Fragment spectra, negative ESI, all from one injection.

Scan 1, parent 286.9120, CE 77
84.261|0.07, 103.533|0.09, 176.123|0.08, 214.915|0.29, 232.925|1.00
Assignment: Reads as inorganic or metal-containing ion. Observed at 16.5 min.

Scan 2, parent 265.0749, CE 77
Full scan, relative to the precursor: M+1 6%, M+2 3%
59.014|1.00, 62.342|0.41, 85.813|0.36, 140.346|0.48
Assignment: Composition C10H17O6S-; not identified further. A better scan would help confirm this. Observed at 16.5 min.

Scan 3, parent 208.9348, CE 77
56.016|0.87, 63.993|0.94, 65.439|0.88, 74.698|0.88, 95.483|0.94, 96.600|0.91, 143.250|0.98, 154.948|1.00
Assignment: Ion formula probably C5H3Cl2N2OS-. A better scan would help confirm this. Some main peaks are unassigned, so the spectrum may be mixed. Observed at 16.5 min.

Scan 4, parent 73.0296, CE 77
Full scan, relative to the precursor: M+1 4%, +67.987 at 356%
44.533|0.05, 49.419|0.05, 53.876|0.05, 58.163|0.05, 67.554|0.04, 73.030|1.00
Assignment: Ion formula probably C3H5O2-. A better scan would help confirm this. Observed at 16.5 min.

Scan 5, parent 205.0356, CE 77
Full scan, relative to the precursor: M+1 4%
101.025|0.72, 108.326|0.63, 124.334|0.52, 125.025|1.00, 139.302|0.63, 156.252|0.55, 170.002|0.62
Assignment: Ion C7H9O7-, likely [M-H]- of C7H10O7; structure open. Observed at 16.4 min.

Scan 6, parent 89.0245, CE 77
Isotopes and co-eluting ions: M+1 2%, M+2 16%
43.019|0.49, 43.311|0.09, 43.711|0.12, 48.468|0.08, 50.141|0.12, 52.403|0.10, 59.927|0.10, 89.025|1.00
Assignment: Composition C3H5O3-; not identified further. A better scan would help confirm this. Observed at 16.4 min.

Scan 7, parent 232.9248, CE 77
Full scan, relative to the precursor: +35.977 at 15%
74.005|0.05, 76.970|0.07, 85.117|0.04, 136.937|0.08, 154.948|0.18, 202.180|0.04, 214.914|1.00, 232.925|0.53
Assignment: Reads as inorganic or metal-containing ion. Observed at 16.5 min.

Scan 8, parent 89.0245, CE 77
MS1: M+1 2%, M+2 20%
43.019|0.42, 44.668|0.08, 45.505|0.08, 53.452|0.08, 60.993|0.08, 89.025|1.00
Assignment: Composition C3H5O3-; not identified further. Observed at 16.5 min.
Peaks: 43.019: C2H3O- (CH2O2 lost) | 60.993: CHO3- (C2H4 lost) | 89.025: C3H5O3- (precursor)

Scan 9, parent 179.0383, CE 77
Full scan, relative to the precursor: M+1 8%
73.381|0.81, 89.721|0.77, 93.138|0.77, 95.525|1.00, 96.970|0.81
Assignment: Ion formula probably C6H11O4S-. A better scan would help confirm this. Some main peaks are unassigned, so the spectrum may be mixed. Observed at 16.5 min.

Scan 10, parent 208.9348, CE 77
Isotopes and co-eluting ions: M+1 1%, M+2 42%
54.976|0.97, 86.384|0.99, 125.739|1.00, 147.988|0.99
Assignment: Ion formula probably C5H3Cl2N2OS-. A better scan would help confirm this. Some main peaks are unassigned, so the spectrum may be mixed. Observed at 16.4 min.

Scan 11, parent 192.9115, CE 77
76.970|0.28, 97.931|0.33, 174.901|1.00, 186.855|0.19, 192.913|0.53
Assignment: Reads as inorganic or metal-containing ion. A better scan would help confirm this. Observed at 16.5 min.

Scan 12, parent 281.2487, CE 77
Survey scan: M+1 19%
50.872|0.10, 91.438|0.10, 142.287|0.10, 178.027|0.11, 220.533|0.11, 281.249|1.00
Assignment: Composition C18H33O2-; not identified further. A better scan would help confirm this. Observed at 16.5 min.

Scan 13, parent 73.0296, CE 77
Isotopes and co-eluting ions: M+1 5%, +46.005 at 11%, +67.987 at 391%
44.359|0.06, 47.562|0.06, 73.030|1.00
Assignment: Composition C3H5O2-; not identified further. A better scan would help confirm this. Observed at 16.4 min.

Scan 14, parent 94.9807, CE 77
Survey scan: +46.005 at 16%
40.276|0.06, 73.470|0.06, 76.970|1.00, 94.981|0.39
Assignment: Composition CH3O3S-; not identified further. A better scan would help confirm this. Observed at 16.5 min.
Peaks: 76.970: CHO2S- (H2O lost) | 94.981: CH3O3S- (precursor)
Ranked candidates for CH4O3S [M-H]-: Methanesulfonic acid, CS(=O)(=O)O 0.26 | C=S(=O)(O)O 0.04 | none of these 0.70

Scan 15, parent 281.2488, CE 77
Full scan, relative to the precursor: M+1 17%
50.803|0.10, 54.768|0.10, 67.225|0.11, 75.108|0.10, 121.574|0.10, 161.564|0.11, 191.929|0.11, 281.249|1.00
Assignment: Composition C18H33O2-; not identified further. A better scan would help confirm this. Observed at 16.4 min.

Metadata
Species: Escherichia coli
Mass spectrometer: Thermo Orbitrap Exploris 240
Time: 2 h
Strain: clinical isolate
Material: bacterial cell pellet
Treatment: untreated growth control
This injection: timepoint: 2h
Study: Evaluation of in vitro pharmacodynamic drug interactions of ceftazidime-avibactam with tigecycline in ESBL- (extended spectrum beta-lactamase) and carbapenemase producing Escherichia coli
